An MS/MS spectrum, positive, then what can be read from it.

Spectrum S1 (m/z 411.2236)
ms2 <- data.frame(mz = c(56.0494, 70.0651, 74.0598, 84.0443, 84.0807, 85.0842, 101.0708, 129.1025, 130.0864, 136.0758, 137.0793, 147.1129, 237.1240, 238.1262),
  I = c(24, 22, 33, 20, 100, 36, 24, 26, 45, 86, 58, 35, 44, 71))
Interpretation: Main product ions: 136.0758 C8H10NO+, 84.0807 C5H10N+. Tentatively Thr-Tyr-Lys, CC(O)C(N)C(=O)NC(Cc1ccc(O)cc1)C(=O)NC(CCCCN)C(=O)O or a related isomer (C19H30N4O6, [M+H]+). Class: Polypeptides. Confidence 0.65. Elutes at 12.7 min. CE 50.
Possible structures for C19H30N4O6 [M+H]+ (probability): Thr-Tyr-Lys, CC(O)C(N)C(=O)NC(Cc1ccc(O)cc1)C(=O)NC(CCCCN)C(=O)O: 0.65; something else: 0.35

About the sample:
Organism or sample type: Escherichia coli
MS platform: Thermo Orbitrap Exploris 240
Strain: clinical isolate
Time: 2 h
Material: culture supernatant
Dose: 4x MIC
Title: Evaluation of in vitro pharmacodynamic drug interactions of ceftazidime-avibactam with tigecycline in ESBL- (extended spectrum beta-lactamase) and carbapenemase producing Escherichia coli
